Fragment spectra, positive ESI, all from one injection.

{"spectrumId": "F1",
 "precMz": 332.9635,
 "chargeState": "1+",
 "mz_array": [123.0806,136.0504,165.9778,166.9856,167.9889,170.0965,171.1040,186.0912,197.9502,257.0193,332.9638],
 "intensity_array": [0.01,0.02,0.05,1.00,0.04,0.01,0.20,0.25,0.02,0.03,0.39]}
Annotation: The ion at 166.9856 would be the monomer if this is a proton-bound dimer. Candidate ion formulas, none certain: C10H6FN2O6S2+, score 0.56. If right, neutral C10H5FN2O6S2, [M+H]+. Retention time: 17.5 min.

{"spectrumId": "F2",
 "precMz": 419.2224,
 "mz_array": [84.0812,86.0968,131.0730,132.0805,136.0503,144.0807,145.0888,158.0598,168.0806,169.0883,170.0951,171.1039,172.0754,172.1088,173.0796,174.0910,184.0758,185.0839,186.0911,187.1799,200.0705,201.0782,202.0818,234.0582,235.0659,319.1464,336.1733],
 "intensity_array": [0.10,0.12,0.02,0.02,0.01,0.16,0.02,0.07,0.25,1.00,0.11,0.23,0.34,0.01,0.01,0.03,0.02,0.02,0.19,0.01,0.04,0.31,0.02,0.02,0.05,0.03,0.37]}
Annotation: Low-mass fragments fit 144.0807 C10H10N+, 86.0968 C5H12N+, 84.0812 C5H10N+. Retention time: 17.7 min.

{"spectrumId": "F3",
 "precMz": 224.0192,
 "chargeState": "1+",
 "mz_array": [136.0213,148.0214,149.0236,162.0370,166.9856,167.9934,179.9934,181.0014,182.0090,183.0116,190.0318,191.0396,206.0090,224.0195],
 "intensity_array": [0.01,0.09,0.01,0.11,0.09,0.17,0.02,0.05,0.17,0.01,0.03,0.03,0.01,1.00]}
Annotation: Likely 1-(1,3-benzothiazol-2-ylsulfanyl)propan-2-one, CC(=O)CSc1nc2ccccc2s1 (C10H9NOS2, [M+H]+). Retention time: 17.0 min.
Candidates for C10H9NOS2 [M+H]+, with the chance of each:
- 1-(1,3-benzothiazol-2-ylsulfanyl)propan-2-one, CC(=O)CSc1nc2ccccc2s1 (76%)
- none of these (24%)
Peak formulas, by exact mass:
- 224.0195: C10H10NOS2+ (precursor)
- 191.0396: C10H9NOS+•
- 190.0318: C10H8NOS+ (H2S lost)
- 182.0090: C8H8NS2+ (C2H2O lost)
- 181.0014: C8H7NS2+•
- 179.9934: C8H6NS2+ (C2H4O lost)
- 167.9934: C7H6NS2+ (piece *Sc1nc2ccccc2s1)
- 166.9856: C7H5NS2+•
- 162.0370: C9H8NS+ (CH2OS lost)
- 148.0214: C8H6NS+ (C2H4OS lost)
- 136.0213: C7H6NS+ (piece *c1nc2ccccc2s1)

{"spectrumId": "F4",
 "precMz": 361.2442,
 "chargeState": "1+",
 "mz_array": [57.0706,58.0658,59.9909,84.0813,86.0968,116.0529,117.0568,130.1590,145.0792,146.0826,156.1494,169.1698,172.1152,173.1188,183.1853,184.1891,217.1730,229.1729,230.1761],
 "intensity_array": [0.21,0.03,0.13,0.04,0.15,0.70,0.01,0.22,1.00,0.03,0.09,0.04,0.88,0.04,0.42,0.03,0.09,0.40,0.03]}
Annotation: Low-mass fragments fit 156.1494 C8H18N3+, 130.1590 C8H20N+, 86.0968 C5H12N+, 57.0706 C4H9+. Retention time: 17.2 min.

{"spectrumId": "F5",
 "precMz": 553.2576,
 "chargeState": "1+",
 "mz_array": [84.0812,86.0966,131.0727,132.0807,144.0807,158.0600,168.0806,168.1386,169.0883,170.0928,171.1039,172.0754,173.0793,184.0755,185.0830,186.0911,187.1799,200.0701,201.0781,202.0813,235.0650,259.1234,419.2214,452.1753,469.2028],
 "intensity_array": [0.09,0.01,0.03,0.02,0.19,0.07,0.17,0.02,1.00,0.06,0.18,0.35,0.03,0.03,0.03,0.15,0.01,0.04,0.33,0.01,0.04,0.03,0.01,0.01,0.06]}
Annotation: Low-mass fragments fit 144.0807 C10H10N+, 84.0812 C5H10N+. Retention time: 17.8 min.

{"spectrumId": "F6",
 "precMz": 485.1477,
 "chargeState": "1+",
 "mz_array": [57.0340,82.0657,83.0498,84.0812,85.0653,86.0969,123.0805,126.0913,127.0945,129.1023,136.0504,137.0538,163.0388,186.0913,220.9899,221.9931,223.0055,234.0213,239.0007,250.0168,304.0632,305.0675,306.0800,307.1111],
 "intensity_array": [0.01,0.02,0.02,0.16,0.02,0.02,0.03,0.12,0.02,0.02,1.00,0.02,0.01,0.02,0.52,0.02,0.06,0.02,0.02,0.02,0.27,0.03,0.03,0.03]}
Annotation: Candidate ion formulas, none certain: C23H25N4O6S+, score 0.11. Low-mass fragments fit 136.0504 C6H6N3O+, 126.0913 C7H12NO+, 84.0812 C5H10N+. Possible markers: 84.0812 (lysine or pipecolate immonium). Retention time: 17.5 min.

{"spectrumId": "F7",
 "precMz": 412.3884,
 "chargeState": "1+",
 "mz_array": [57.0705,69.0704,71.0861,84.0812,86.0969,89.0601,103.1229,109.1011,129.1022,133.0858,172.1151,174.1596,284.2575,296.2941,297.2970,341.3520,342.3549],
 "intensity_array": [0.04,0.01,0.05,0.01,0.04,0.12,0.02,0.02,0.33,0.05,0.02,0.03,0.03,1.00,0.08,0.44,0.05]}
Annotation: Tentative composition C24H50N3O2+. Retention time: 17.6 min.

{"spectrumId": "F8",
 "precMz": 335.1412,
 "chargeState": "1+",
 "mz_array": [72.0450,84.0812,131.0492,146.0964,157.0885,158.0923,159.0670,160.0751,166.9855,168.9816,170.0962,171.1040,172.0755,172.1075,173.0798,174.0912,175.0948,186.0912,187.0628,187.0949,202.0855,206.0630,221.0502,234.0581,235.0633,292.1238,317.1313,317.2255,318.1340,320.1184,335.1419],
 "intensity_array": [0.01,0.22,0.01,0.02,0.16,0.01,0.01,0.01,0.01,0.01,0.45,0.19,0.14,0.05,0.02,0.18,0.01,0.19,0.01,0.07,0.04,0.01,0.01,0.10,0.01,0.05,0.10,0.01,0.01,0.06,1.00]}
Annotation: [M+H]+ of C17H22N2O3S; a weak lead is 1-[5-(dimethylamino)naphthalen-1-yl]sulfonylpiperidin-3-ol, CN(C)c1cccc2c(S(=O)(=O)N3CCCC(O)C3)cccc12 or something close to it. Retention time: 17.9 min.
Candidates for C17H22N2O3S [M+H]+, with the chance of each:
- 1-[5-(dimethylamino)naphthalen-1-yl]sulfonylpiperidin-3-ol, CN(C)c1cccc2c(S(=O)(=O)N3CCCC(O)C3)cccc12 (41%)
- 1-[5-(dimethylamino)naphthalen-1-yl]sulfonylpiperidin-4-ol, CN(C)c1cccc2c(S(=O)(=O)N3CCC(O)CC3)cccc12 (17%)
- CN(C)c1cccc2c(S(=O)(=O)N3CCCC3CO)cccc12 (4%)
- none of these (38%)
Peak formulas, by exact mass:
- 335.1419: C17H23N2O3S+ (precursor)
- 292.1238: C15H20N2O2S+•
- 234.0581: C12H12NO2S+
- 186.0912: C12H12NO+
- 174.0912: C11H12NO+
- 172.0755: C11H10NO+
- 171.1040: C12H13N+•
- 170.0962: C12H12N+
- 157.0885: C11H11N+•
- 146.0964: C10H12N+
- 84.0812: C5H10N+

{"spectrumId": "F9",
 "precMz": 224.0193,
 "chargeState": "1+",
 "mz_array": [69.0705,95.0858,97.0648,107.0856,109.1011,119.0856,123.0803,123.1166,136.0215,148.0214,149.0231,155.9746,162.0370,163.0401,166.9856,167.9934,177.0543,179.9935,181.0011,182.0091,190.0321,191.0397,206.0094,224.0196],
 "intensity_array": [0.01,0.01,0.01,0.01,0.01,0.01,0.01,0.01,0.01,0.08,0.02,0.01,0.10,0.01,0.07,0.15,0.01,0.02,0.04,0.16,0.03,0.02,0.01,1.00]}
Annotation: Likely 1-(1,3-benzothiazol-2-ylsulfanyl)propan-2-one, CC(=O)CSc1nc2ccccc2s1 (C10H9NOS2, [M+H]+). Retention time: 17.6 min.
Candidates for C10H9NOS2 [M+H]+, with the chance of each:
- 1-(1,3-benzothiazol-2-ylsulfanyl)propan-2-one, CC(=O)CSc1nc2ccccc2s1 (76%)
- none of these (24%)
Peak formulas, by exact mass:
- 224.0196: C10H10NOS2+ (precursor)
- 206.0094: C10H8NS2+ (H2O lost)
- 191.0397: C10H9NOS+•
- 190.0321: C10H8NOS+ (H2S lost)
- 182.0091: C8H8NS2+ (C2H2O lost)
- 181.0011: C8H7NS2+•
- 179.9935: C8H6NS2+ (C2H4O lost)
- 167.9934: C7H6NS2+ (piece *Sc1nc2ccccc2s1)
- 166.9856: C7H5NS2+•
- 162.0370: C9H8NS+ (CH2OS lost)
- 148.0214: C8H6NS+ (C2H4OS lost)
- 136.0215: C7H6NS+ (piece *c1nc2ccccc2s1)

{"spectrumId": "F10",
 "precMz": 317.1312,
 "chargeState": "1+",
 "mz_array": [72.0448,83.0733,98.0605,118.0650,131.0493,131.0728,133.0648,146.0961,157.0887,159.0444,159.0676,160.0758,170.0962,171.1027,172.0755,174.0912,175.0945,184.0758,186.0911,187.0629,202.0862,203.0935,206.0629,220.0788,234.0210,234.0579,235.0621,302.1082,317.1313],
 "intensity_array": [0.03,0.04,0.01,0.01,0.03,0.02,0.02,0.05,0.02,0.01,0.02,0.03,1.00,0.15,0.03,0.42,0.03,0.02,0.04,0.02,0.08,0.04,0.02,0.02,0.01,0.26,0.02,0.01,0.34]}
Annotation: C17H21N2O2S+; most likely C17H20N2O2S as [M+H]+. No structure assigned. Class: Naphthalenes. Retention time: 18.0 min.
Peak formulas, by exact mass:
- 317.1313: C17H21N2O2S+ (precursor)
- 234.0579: C12H12NO2S+ (C5H9N lost)
- 202.0862: C12H12NO2+
- 186.0911: C12H12NO+
- 174.0912: C11H12NO+
- 170.0962: C12H12N+
- 146.0961: C10H12N+

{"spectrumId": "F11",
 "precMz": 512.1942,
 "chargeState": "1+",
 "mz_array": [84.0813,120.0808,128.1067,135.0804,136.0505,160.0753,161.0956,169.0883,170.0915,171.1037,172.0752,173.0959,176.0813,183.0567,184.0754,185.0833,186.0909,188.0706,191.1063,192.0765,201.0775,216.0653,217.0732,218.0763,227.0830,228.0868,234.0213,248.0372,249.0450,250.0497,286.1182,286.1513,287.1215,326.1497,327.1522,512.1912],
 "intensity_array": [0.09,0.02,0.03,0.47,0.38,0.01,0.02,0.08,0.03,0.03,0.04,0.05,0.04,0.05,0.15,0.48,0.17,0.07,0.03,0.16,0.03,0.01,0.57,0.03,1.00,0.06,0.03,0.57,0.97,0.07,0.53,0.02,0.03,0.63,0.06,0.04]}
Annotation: Low-mass fragments fit 135.0804 C9H11O+, 84.0813 C5H10N+. Retention time: 17.5 min.

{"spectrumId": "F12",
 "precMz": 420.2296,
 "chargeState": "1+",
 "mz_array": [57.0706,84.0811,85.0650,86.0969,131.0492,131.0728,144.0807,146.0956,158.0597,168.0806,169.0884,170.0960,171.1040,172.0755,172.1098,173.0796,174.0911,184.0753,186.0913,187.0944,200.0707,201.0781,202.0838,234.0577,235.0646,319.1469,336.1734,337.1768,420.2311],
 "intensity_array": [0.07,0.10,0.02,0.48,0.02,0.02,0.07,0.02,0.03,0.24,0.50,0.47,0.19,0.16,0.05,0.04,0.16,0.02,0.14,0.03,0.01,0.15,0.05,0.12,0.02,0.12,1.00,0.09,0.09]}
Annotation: C22H34N3O3S+; most likely C22H33N3O3S as [M+H]+. No structure assigned. Class: Naphthalenes. Retention time: 17.8 min.
Candidates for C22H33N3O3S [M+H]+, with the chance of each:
- CC(C)CC(=O)NCCCCCNS(=O)(=O)c1cccc2c(N(C)C)cccc12 (in silico) (20%)
- none of these (80%)
Peak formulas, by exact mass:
- 420.2311: C22H34N3O3S+ (precursor)
- 201.0781: C12H11NO2+•
- 186.0913: C12H12NO+
- 174.0911: C11H12NO+
- 172.0755: C11H10NO+
- 171.1040: C12H13N+•
- 170.0960: C12H12N+
- 169.0884: C12H11N+•
- 144.0807: C10H10N+
- 86.0969: C5H12N+
- 84.0811: C5H10N+
- 57.0706: C4H9+

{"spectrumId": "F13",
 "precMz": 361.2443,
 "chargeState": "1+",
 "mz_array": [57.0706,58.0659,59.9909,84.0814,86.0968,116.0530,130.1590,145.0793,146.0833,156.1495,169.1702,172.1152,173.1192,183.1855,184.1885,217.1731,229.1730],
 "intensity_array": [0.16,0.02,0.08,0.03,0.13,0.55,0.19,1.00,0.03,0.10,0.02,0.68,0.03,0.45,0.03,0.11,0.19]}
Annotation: Low-mass fragments fit 156.1495 C8H18N3+, 130.1590 C8H20N+, 86.0968 C5H12N+, 57.0706 C4H9+. Retention time: 17.9 min.

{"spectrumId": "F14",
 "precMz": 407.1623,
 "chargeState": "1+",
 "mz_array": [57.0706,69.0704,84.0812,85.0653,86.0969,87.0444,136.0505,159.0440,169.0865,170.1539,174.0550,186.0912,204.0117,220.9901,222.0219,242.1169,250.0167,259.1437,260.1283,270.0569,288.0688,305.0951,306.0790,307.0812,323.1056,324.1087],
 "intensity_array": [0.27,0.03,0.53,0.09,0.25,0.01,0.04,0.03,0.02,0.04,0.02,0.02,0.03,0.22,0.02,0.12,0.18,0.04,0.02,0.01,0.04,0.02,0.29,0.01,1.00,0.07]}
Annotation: C20H27N2O5S+; most likely C20H26N2O5S as [M+H]+. No structure assigned. Retention time: 17.7 min.
Peak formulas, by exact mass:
- 288.0688: C15H14NO3S+
- 250.0167: C11H8NO4S+
- 170.1539: C10H20NO+
- 86.0969: C5H12N+
- 85.0653: C5H9O+
- 84.0812: C5H10N+
- 57.0706: C4H9+

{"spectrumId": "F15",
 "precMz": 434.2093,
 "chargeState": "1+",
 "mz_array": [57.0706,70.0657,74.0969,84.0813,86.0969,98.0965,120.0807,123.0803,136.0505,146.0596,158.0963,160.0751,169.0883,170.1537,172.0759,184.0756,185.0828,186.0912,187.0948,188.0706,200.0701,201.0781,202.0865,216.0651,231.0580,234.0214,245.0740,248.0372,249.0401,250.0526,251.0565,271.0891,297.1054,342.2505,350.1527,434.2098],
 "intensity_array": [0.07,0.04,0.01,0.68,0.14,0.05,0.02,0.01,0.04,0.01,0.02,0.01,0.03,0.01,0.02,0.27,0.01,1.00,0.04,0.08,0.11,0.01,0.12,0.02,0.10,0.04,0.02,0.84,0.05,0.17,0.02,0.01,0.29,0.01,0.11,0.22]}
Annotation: C22H32N3O4S+; most likely C22H31N3O4S as [M+H]+. No structure assigned. Retention time: 17.7 min.
Peak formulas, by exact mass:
- 434.2098: C22H32N3O4S+ (precursor)
- 248.0372: C12H10NO3S+
- 202.0865: C12H12NO2+
- 200.0701: C4H14N3O4S+
- 188.0706: C11H10NO2+
- 186.0912: C12H12NO+
- 136.0505: C6H6N3O+
- 98.0965: C6H12N+
- 86.0969: C5H12N+
- 84.0813: C5H10N+
- 70.0657: C4H8N+
- 57.0706: C4H9+

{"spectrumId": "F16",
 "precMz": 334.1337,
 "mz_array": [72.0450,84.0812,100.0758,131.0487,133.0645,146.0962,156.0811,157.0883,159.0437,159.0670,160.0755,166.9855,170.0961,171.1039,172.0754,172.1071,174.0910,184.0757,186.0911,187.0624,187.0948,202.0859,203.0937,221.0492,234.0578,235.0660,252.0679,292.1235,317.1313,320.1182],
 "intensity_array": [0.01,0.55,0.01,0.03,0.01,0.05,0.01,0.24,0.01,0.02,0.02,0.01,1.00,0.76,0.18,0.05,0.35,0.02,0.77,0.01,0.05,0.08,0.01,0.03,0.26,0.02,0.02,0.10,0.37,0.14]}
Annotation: Likely calcium adduct ion: CaC11H26N4O3S+. Retention time: 18.3 min.

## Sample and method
Source given for the study: environmental samples
Sample metadata: method: carboxylic derivatization
Project: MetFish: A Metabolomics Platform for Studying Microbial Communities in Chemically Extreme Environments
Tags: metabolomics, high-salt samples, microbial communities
